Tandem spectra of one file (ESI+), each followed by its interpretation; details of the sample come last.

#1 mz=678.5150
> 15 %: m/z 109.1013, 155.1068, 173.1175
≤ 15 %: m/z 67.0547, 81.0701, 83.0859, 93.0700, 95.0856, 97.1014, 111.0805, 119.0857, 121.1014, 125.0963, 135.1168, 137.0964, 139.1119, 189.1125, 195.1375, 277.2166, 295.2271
Best ion formula, uncertain: C36H72NO10+. (p = 0.66). Eluted at 9.8 min.
Peaks: 67.0547 C5H7+ | 109.1013 C8H13+ | 137.0964 C9H13O+ | 155.1068 C9H15O2+ | 173.1175 C9H17O3+ | 277.2166 C18H29O2+ | 295.2271 C18H31O3+

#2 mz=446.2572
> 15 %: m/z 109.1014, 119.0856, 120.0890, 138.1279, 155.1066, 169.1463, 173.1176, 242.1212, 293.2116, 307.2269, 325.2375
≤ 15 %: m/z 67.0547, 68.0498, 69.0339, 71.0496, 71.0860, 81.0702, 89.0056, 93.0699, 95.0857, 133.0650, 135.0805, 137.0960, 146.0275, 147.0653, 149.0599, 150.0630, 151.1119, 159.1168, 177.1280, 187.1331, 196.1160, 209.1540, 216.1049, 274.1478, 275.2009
Tentative formulas, best first: C22H40NO6S+ (score 0.84, explains 94%). Assuming C22H40NO6S+: assigned ions: 325.2375 C19H33O4+, 307.2269 C19H31O3+, 293.2116 C18H29O3+, 275.2009 C18H27O2+, 274.1478 C13H24NO3S+, 242.1212 C12H20NO2S+, 216.1049 C10H18NO2S+, 209.1540 C13H21O2+, 196.1160 C11H18NS+, 187.1331 C10H19O3+, 177.1280 C12H17O+, 173.1176 C9H17O3+, 159.1168 C12H15+, 155.1066 C9H15O2+, 149.0599 C9H9O2+, 147.0653 C6H11O4+, 138.1279 C9H16N+, 137.0960 C9H13O+, 135.0805 C9H11O+, 133.0650 C9H9O+, 119.0856 C9H11+, 109.1014 C8H13+, 95.0857 C7H11+, 89.0056 C3H5OS+, 71.0860 C5H11+, 71.0496 C4H7O+, 69.0339 C4H5O+, 68.0498 C4H6N+, 67.0547 C5H7+. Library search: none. Eluted at 9.7 min.

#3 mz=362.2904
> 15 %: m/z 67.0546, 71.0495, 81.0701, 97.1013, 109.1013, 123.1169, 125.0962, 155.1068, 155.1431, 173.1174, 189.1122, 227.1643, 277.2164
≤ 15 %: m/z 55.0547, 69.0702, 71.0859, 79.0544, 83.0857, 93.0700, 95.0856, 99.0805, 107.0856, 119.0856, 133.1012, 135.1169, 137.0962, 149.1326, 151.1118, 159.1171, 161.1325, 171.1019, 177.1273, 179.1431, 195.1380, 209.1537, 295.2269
Tentatively the lipid FA 19:1;O3 (C19H36O5, [M+NH4]+). (p = 0.65). Eluted at 10.3 min.
Peaks: 55.0547 C4H7+ | 67.0546 C5H7+ | 71.0495 C4H7O+ | 71.0859 C5H11+ | 79.0544 C6H7+ | 81.0701 C6H9+ | 83.0857 C6H11+ | 93.0700 C7H9+ | 95.0856 C7H11+ | 97.1013 C7H13+ | 99.0805 C6H11O+ | 107.0856 C8H11+ | 109.1013 C8H13+ | 119.0856 C9H11+ | 123.1169 C9H15+ | 125.0962 C8H13O+ | 133.1012 C10H13+ | 135.1169 C10H15+ | 137.0962 C9H13O+ | 149.1326 C11H17+ | 151.1118 C10H15O+ | 155.1068 C9H15O2+ | 155.1431 C10H19O+ | 159.1171 C12H15+ | 161.1325 C12H17+ | 171.1019 C9H15O3+ | 173.1174 C9H17O3+ | 177.1273 C12H17O+ | 179.1431 C12H19O+ | 189.1122 C9H17O4+ | 195.1380 C12H19O2+ | 277.2164 C18H29O2+ loss of CH11NO3

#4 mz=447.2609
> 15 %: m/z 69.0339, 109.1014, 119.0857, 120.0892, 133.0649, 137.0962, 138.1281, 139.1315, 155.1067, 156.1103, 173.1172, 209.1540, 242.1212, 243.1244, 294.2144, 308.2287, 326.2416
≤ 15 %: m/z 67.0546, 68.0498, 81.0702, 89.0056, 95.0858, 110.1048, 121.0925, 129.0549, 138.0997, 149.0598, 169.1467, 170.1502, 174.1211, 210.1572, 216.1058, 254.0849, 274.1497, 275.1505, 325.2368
Low-mass fragments fit 173.1172 C9H17O3+, 155.1067 C9H15O2+, 138.1281 C9H16N+, 137.0962 C9H13O+, 129.0549 C6H9O3+, 119.0857 C9H11+, 109.1014 C8H13+, 95.0858 C7H11+, 81.0702 C6H9+, 69.0339 C4H5O+, 68.0498 C4H6N+, 67.0546 C5H7+. No confident formula. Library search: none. Eluted at 9.7 min.

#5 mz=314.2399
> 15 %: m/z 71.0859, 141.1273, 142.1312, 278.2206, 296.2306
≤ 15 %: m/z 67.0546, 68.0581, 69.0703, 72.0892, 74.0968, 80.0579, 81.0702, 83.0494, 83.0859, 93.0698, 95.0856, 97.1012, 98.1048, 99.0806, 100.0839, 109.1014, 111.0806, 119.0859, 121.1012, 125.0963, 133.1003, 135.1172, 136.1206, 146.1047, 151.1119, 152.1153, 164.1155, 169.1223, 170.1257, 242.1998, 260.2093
Best ion formula, uncertain: C18H33O4+. The selected precursor is its M+1 isotope peak. Eluted at 10.3 min.

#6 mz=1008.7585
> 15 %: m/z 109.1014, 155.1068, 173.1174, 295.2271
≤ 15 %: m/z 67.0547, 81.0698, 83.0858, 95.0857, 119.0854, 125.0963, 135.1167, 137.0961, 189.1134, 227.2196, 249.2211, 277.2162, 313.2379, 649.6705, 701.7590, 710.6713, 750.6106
Low-mass fragments fit 173.1174 C9H17O3+, 155.1068 C9H15O2+, 109.1014 C8H13+. No confident formula. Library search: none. Eluted at 9.8 min.

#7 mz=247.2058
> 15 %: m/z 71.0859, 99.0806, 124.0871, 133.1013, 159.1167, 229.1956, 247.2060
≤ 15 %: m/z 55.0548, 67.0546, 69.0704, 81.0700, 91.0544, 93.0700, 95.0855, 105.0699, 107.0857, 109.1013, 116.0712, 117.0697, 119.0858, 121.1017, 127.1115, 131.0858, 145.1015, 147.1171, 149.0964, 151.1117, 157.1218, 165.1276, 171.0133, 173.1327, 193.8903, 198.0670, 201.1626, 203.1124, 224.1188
Ion formula C17H27O+; adduct and structure open. (p = 1.00). Eluted at 10.1 min.
Peaks: 55.0548 C4H7+ | 67.0546 C5H7+ | 69.0704 C5H9+ | 71.0859 C5H11+ | 81.0700 C6H9+ | 91.0544 C7H7+ | 93.0700 C7H9+ | 95.0855 C7H11+ | 99.0806 C6H11O+ | 105.0699 C8H9+ | 107.0857 C8H11+ | 109.1013 C8H13+ | 117.0697 C9H9+ | 119.0858 C9H11+ | 121.1017 C9H13+ | 127.1115 C8H15O+ | 131.0858 C10H11+ | 133.1013 C10H13+ | 145.1015 C11H13+ | 147.1171 C11H15+ | 149.0964 C10H13O+ loss of C7H14 | 151.1117 C10H15O+ loss of C7H12 | 159.1167 C12H15+ loss of C5H12O | 165.1276 C11H17O+ loss of C6H10 | 173.1327 C13H17+ loss of C4H10O | 229.1956 C17H25+ loss of H2O | 247.2060 C17H27O+ (precursor)

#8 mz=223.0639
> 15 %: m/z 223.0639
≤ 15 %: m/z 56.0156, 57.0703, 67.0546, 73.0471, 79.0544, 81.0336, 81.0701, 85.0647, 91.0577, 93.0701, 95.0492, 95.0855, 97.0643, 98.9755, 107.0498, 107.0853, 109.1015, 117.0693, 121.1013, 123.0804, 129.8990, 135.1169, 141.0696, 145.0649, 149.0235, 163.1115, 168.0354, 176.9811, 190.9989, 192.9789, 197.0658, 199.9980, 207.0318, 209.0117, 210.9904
Low-mass fragments fit 141.0696 C11H9+, 107.0853 C8H11+, 107.0498 C7H7O+, 95.0855 C7H11+, 95.0492 C6H7O+, 93.0701 C7H9+, 85.0647 C5H9O+, 81.0701 C6H9+, 81.0336 C5H5O+, 79.0544 C6H7+, 67.0546 C5H7+, 57.0703 C4H9+. No confident formula. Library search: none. Eluted at 9.8 min.

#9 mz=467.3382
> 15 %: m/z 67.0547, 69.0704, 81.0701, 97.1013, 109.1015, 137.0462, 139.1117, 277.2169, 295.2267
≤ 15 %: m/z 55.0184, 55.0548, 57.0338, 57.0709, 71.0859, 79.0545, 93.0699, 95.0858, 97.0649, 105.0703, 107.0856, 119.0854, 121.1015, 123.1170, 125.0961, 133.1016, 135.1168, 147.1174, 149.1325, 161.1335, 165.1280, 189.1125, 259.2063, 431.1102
Best ion formula, uncertain: C27H47O6+. (p = 0.60). Eluted at 9.8 min.
Peaks: 55.0184 C3H3O+ | 55.0548 C4H7+ | 57.0338 C3H5O+ | 57.0709 C4H9+ | 67.0547 C5H7+ | 69.0704 C5H9+ | 71.0859 C5H11+ | 79.0545 C6H7+ | 81.0701 C6H9+ | 93.0699 C7H9+ | 95.0858 C7H11+ | 97.0649 C6H9O+ | 97.1013 C7H13+ | 105.0703 C8H9+ | 107.0856 C8H11+ | 109.1015 C8H13+ | 119.0854 C9H11+ | 121.1015 C9H13+ | 123.1170 C9H15+ | 125.0961 C8H13O+ | 133.1016 C10H13+ | 135.1168 C10H15+ | 139.1117 C9H15O+ | 147.1174 C11H15+ | 149.1325 C11H17+ | 161.1335 C12H17+ | 165.1280 C11H17O+ | 189.1125 C9H17O4+ | 259.2063 C18H27O+ | 277.2169 C18H29O2+ | 295.2267 C18H31O3+

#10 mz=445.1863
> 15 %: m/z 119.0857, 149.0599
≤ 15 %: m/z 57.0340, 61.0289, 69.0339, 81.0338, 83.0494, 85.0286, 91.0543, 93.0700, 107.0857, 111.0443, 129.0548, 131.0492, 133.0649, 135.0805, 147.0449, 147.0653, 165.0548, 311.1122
C24H29O8+; most likely C24H28O8 as [M+H]+. No structure assigned. (p = 0.75). Eluted at 9.7 min.
Peaks: 69.0339 C4H5O+ | 119.0857 C9H11+ | 129.0548 C6H9O3+ | 133.0649 C9H9O+ | 135.0805 C9H11O+ | 147.0653 C6H11O4+ | 149.0599 C9H9O2+ | 165.0548 C9H9O3+

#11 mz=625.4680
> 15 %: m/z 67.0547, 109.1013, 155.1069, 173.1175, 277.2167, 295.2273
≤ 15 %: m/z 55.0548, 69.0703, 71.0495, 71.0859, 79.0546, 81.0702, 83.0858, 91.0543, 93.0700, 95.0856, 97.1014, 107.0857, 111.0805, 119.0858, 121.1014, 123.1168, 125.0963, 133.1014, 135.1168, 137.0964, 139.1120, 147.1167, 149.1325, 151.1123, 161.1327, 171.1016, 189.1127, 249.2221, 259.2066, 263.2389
Tentative formulas, best first: C36H65O8+ (score 0.86, explains 100%). Top candidate: [M+H]+ of C36H64O8. Assuming C36H65O8+: fragment formulas: 295.2273 C18H31O3+, 277.2167 C18H29O2+, 173.1175 C9H17O3+, 155.1069 C9H15O2+, 137.0964 C9H13O+, 135.1168 C10H15+, 125.0963 C8H13O+, 121.1014 C9H13+, 119.0858 C9H11+, 109.1013 C8H13+, 107.0857 C8H11+, 97.1014 C7H13+, 95.0856 C7H11+, 93.0700 C7H9+, 83.0858 C6H11+, 81.0702 C6H9+, 69.0703 C5H9+, 67.0547 C5H7+. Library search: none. Eluted at 9.8 min.

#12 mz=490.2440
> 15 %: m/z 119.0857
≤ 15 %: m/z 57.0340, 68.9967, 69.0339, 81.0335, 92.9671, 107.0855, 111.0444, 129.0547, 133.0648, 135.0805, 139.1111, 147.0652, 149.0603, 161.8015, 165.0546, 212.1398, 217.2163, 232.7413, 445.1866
Tentative formulas, best first: C26H36NO8+ (score 0.75, explains 84%). Assuming C26H36NO8+: assigned ions: 445.1866 C24H29O8+, 165.0546 C9H9O3+, 149.0603 C9H9O2+, 147.0652 C6H11O4+, 135.0805 C9H11O+, 133.0648 C9H9O+, 129.0547 C6H9O3+, 119.0857 C9H11+, 111.0444 C6H7O2+, 69.0339 C4H5O+. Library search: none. Eluted at 9.7 min.

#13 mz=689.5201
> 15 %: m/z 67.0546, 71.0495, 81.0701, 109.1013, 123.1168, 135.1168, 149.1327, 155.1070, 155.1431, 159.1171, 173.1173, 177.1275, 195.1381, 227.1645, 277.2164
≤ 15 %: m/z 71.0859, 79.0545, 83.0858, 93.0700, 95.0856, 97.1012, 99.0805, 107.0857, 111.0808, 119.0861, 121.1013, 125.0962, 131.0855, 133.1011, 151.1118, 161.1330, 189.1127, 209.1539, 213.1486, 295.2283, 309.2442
Best ion formula, uncertain: C38H73O10+. (p = 0.75). Eluted at 10.3 min.
Peaks: 67.0546 C5H7+ | 71.0495 C4H7O+ | 71.0859 C5H11+ | 79.0545 C6H7+ | 81.0701 C6H9+ | 93.0700 C7H9+ | 95.0856 C7H11+ | 97.1012 C7H13+ | 99.0805 C6H11O+ | 107.0857 C8H11+ | 109.1013 C8H13+ | 111.0808 C7H11O+ | 121.1013 C9H13+ | 123.1168 C9H15+ | 125.0962 C8H13O+ | 133.1011 C10H13+ | 135.1168 C10H15+ | 149.1327 C11H17+ | 151.1118 C10H15O+ | 155.1070 C9H15O2+ | 155.1431 C10H19O+ | 159.1171 C12H15+ | 161.1330 C12H17+ | 173.1173 C9H17O3+ | 177.1275 C12H17O+ | 189.1127 C9H17O4+ | 195.1381 C12H19O2+ | 209.1539 C13H21O2+ | 213.1486 C12H21O3+ | 227.1645 C13H23O3+ | 277.2164 C18H29O2+ | 295.2283 C18H31O3+

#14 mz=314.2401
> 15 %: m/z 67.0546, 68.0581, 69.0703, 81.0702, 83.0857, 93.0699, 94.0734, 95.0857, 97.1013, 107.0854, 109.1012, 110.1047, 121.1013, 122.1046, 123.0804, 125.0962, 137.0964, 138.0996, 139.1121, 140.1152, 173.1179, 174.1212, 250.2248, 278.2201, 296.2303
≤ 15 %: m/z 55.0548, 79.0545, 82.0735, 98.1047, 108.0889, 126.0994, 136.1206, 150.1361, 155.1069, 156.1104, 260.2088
Ion formula C18H33O4+; adduct and structure open. The selected precursor is its M+1 isotope peak. Eluted at 9.9 min.

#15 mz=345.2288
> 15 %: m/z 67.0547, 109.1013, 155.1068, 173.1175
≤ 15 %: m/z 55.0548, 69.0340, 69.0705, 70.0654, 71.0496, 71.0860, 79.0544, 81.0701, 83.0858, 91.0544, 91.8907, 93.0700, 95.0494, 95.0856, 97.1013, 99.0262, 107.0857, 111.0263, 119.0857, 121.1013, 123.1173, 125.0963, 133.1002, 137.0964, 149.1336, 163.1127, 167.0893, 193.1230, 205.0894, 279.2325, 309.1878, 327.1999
Best ion formula, uncertain: C18H33O6+. This ion alone may not settle the call. (p = 0.61). Eluted at 9.8 min.
Peaks: 67.0547 C5H7+ | 69.0340 C4H5O+ | 71.0860 C5H11+ | 79.0544 C6H7+ | 81.0701 C6H9+ | 83.0858 C6H11+ | 91.0544 C7H7+ | 93.0700 C7H9+ | 95.0856 C7H11+ | 97.1013 C7H13+ | 107.0857 C8H11+ | 109.1013 C8H13+ | 119.0857 C9H11+ | 121.1013 C9H13+ | 123.1173 C9H15+ | 125.0963 C8H13O+ | 137.0964 C9H13O+ | 155.1068 C9H15O2+ | 163.1127 C11H15O+ | 173.1175 C9H17O3+

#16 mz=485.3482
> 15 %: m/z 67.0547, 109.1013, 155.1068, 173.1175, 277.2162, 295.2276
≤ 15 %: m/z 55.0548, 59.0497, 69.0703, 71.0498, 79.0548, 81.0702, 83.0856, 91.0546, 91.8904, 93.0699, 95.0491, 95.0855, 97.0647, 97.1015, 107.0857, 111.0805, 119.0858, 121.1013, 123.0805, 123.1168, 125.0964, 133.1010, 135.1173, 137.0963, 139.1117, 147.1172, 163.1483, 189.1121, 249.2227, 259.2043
Tentative formulas, best first: C27H49O7+ (score 0.86, explains 100%). Top candidate: [M+H]+ of C27H48O7. Assuming C27H49O7+: fragment formulas: 295.2276 C18H31O3+, 277.2162 C18H29O2+, 189.1121 C9H17O4+, 173.1175 C9H17O3+, 155.1068 C9H15O2+, 139.1117 C9H15O+, 137.0963 C9H13O+, 135.1173 C10H15+, 125.0964 C8H13O+, 123.1168 C9H15+, 121.1013 C9H13+, 119.0858 C9H11+, 111.0805 C7H11O+, 109.1013 C8H13+, 107.0857 C8H11+, 97.1015 C7H13+, 95.0855 C7H11+, 93.0699 C7H9+, 91.0546 C7H7+, 81.0702 C6H9+, 79.0548 C6H7+, 69.0703 C5H9+, 67.0547 C5H7+, 55.0548 C4H7+. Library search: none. Eluted at 9.8 min.

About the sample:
Source: Bacteroides thetaiotaomicron
Instrument: Q Exactive
This injection: method: C18 reverse phase, positive mode, Q Exactive; medium: PSB; treatment: Tomato extract; time: 72 h; extract: C18 SPE, methanol-water (1:1); strain: VPI-5482
Project: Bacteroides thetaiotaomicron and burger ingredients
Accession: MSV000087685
